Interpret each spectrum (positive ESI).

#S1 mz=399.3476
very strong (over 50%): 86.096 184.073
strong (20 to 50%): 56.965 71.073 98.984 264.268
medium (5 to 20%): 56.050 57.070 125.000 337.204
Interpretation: Low-mass fragments fit 86.096 C5H12N+, 57.070 C4H9+, 56.050 C3H6N+. No confident formula. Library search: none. RT = 14.0 min

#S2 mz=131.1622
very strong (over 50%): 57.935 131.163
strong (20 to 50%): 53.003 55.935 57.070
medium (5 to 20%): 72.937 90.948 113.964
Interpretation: Reads as inorganic or metal-containing ion. This scan alone may not settle the call. RT = 14.0 min

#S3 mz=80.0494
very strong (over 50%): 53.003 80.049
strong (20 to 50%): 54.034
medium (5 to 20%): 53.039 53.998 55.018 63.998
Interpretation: The ion is C5H6N+. This scan alone may not settle the call. RT = 14.0 min

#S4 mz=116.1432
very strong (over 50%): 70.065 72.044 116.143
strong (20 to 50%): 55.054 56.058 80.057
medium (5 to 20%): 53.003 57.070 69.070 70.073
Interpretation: Ion formula probably C7H18N+. This scan alone may not settle the call. RT = 14.0 min

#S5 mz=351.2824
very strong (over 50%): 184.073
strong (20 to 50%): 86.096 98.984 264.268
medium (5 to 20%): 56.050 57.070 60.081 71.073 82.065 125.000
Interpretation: Low-mass fragments fit 86.096 C5H12N+, 82.065 C5H8N+, 60.081 C3H10N+, 57.070 C4H9+, 56.050 C3H6N+. No confident formula. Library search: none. RT = 14.0 min

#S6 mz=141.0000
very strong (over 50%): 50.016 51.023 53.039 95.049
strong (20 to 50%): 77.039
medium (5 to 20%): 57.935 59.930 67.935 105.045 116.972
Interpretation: The ion is C6H5O2S+. RT = 14.0 min.
Fragment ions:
  77.039 C6H5+ loss of O2S
  53.039 C4H5+ loss of C2O2S
  51.023 C4H3+ loss of C2H2O2S
  50.016 C4H2+•

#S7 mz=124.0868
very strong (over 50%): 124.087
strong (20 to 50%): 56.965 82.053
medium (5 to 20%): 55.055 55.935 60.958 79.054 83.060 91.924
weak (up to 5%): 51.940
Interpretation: Ion formula probably C6H10N3+. RT = 14.1 min

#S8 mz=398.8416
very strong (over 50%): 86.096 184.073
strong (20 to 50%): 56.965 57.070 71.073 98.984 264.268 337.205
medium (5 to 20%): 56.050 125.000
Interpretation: Low-mass fragments fit 86.096 C5H12N+, 57.070 C4H9+, 56.050 C3H6N+. No confident formula. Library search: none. RT = 14.1 min

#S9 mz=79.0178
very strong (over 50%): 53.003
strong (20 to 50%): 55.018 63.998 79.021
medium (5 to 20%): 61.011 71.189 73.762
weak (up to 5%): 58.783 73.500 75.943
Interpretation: Ion formula probably C5H3O+. This scan alone may not settle the call. RT = 14.1 min.
Fragment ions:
  53.003 C3HO+ loss of C2H2

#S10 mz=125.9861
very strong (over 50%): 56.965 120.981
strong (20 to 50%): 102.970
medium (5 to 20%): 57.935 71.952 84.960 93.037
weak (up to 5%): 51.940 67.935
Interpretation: Reads as inorganic or metal-containing ion. RT = 14.1 min

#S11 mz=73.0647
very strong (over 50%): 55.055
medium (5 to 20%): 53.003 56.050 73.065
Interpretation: Ion C4H9O+, likely [M+H]+ of C4H8O; structure open. RT = 14.1 min.
Fragment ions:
  73.065 C4H9O+ precursor
  55.055 C4H7+ loss of H2O
Chance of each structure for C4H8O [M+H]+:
  Butanone, CCC(C)=O 23%
  2-methylpropanal, CC(C)C=O 13%
  Tetrahydrofuran, C1CCOC1 7%
  3-Buten-1-ol, C=CCCO 6%
  Cyclobutanol, OC1CCC1 3%
  something else 48%

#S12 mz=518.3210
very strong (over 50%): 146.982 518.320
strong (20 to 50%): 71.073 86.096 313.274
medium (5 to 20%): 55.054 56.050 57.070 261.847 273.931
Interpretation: Likely the lipid LPC 16:0 (C24H50NO7P, [M+Na]+). RT = 14.1 min.
Fragment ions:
  518.320 C24H50NNaO7P+ precursor
  313.274 C19H37O3+
  146.982 C2H5NaO4P+
  86.096 C5H12N+
  57.070 C4H9+
  56.050 C3H6N+
  55.054 C4H7+

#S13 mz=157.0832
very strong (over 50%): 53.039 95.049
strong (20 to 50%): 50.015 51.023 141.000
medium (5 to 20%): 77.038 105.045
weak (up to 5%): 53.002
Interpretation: Formula candidates: C6H14NaO3+ (78% of fragment height). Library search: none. RT = 14.1 min

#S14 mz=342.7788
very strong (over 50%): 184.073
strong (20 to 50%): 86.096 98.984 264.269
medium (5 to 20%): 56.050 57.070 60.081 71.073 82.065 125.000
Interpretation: Low-mass fragments fit 86.096 C5H12N+, 82.065 C5H8N+, 60.081 C3H10N+, 57.070 C4H9+, 56.050 C3H6N+. No confident formula. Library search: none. RT = 14.1 min

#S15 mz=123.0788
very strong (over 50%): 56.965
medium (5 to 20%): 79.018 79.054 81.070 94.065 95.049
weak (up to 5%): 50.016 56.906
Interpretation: Low-mass fragments fit 95.049 C6H7O+, 94.065 C6H8N+, 81.070 C6H9+, 79.054 C6H7+, 79.018 C5H3O+. No confident formula. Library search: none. RT = 14.1 min

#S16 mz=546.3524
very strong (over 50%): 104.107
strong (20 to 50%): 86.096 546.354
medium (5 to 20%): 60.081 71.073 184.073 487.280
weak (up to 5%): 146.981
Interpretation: Ion C26H54NNaO7P+, likely [M+Na]+ of C26H54NO7P; structure open. RT = 14.1 min.
Fragment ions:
  546.354 C26H54NNaO7P+ precursor
  487.280 C23H45NaO7P+ loss of C3H9N
  146.981 C2H5NaO4P+
  104.107 C5H14NO+
  86.096 C5H12N+
  60.081 C3H10N+

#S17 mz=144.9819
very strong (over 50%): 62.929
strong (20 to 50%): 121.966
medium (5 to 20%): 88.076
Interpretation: Reads as inorganic or metal-containing ion. RT = 14.1 min

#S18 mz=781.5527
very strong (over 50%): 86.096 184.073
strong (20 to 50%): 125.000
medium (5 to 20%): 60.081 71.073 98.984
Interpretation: Low-mass fragments fit 86.096 C5H12N+, 60.081 C3H10N+. No confident formula. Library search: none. RT = 14.2 min

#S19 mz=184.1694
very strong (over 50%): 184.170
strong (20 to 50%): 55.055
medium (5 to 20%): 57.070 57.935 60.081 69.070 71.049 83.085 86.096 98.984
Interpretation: The ion is C11H22NO+. This scan alone may not settle the call. RT = 14.2 min.
Fragment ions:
  184.170 C11H22NO+ precursor
  86.096 C5H12N+ loss of C6H10O
  83.085 C6H11+
  71.049 C4H7O+
  69.070 C5H9+
  60.081 C3H10N+
  57.070 C4H9+
  55.055 C4H7+

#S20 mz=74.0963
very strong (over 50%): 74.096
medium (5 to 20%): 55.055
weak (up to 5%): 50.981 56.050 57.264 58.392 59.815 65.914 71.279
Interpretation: The ion is C4H12N+. RT = 14.2 min

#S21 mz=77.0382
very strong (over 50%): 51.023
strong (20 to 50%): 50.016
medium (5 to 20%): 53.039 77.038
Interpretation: Ion formula probably C6H5+. RT = 14.2 min.
Fragment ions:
  77.038 C6H5+ precursor
  51.023 C4H3+ loss of C2H2
  50.016 C4H2+•
Chance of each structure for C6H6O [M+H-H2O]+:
  Phenol, Oc1ccccc1 39%
  something else 61%

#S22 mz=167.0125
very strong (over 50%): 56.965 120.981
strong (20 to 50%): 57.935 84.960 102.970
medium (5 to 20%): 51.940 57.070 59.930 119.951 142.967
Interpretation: Reads as inorganic or metal-containing ion. RT = 14.2 min

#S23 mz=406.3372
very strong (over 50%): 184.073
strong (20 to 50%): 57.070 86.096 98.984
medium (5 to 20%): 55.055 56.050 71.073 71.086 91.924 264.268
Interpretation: Low-mass fragments fit 86.096 C5H12N+, 71.086 C5H11+, 57.070 C4H9+, 56.050 C3H6N+, 55.055 C4H7+. No confident formula. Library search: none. RT = 14.2 min

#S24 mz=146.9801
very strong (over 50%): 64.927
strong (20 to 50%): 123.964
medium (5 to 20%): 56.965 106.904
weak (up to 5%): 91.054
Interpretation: Reads as inorganic or metal-containing ion. RT = 14.2 min

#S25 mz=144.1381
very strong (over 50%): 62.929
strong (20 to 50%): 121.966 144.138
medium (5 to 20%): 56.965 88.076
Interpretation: The ion is C8H18NO+. Some main peaks are unassigned, so the spectrum may be mixed. RT = 14.2 min

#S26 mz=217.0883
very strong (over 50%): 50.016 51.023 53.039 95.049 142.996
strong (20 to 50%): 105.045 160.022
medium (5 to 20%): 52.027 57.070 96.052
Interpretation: Low-mass fragments fit 95.049 C6H7O+, 57.070 C4H9+, 53.039 C4H5+, 51.023 C4H3+. Formula candidates: C10H17O3S+ (50% of fragment height). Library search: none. RT = 14.2 min

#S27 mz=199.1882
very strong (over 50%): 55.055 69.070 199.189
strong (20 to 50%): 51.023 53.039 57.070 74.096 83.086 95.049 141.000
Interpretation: Ion C12H24NO+, likely [M+H]+ of C12H23NO; structure open. The selected precursor is its M+1 isotope peak. RT = 14.3 min

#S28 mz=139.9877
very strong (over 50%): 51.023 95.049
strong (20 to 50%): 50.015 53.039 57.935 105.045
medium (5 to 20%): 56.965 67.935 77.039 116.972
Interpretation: No confident formula. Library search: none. RT = 14.3 min

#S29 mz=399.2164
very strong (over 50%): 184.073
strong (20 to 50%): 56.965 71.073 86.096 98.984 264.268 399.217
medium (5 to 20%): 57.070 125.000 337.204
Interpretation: Low-mass fragments fit 86.096 C5H12N+, 57.070 C4H9+. No confident formula. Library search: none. RT = 14.3 min

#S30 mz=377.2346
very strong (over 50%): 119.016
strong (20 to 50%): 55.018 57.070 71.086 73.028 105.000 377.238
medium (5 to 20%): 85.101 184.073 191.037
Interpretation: Ion C19H37O5S+, likely [M+H]+ of C19H36O5S; structure open. RT = 14.3 min.
Fragment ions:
  377.238 C19H37O5S+ precursor
  191.037 C7H11O4S+
  184.073 C9H12O4+•
  119.016 C4H7O2S+
  105.000 C3H5O2S+
  85.101 C6H13+
  73.028 C3H5O2+
  71.086 C5H11+
  57.070 C4H9+
  55.018 C3H3O+

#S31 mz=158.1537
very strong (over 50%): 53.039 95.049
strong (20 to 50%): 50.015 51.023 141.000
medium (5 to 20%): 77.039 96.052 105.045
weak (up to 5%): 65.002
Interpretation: No confident formula. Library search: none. RT = 14.3 min

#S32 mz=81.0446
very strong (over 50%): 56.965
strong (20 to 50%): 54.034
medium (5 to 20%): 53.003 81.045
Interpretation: Ion formula probably C4H5N2+. Some main peaks are unassigned, so the spectrum may be mixed. RT = 14.3 min

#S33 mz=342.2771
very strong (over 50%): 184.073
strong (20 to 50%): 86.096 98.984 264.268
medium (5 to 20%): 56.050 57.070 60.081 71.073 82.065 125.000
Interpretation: Low-mass fragments fit 86.096 C5H12N+, 82.065 C5H8N+, 60.081 C3H10N+, 57.070 C4H9+, 56.050 C3H6N+. No confident formula. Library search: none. RT = 14.3 min

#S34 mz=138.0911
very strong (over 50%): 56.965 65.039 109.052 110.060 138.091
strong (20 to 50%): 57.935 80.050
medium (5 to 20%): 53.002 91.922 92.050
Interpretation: Tentatively o-phenetidine, CCOc1ccccc1N (C8H11NO, [M+H]+). Class: Phenol ethers. RT = 14.3 min.
Fragment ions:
  138.091 C8H12NO+ precursor
  110.060 C6H8NO+ loss of C2H4
  109.052 C6H7NO+•
  92.050 C6H6N+ loss of C2H6O
  80.050 C5H6N+ loss of C3H6O
  65.039 C5H5+ loss of C3H7NO
  53.002 C3HO+ loss of C5H11N
Chance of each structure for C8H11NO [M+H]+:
  o-phenetidine, CCOc1ccccc1N 50%
  p-phenetidine, CCOc1ccc(N)cc1 11%
  something else 39%

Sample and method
Organism or sample type: Homo sapiens
Acquired on: Q Exactive
Study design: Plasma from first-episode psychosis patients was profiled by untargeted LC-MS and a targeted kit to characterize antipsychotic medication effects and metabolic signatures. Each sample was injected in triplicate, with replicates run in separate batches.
Material: plasma
Clinical group: first episode psychosis
Dataset: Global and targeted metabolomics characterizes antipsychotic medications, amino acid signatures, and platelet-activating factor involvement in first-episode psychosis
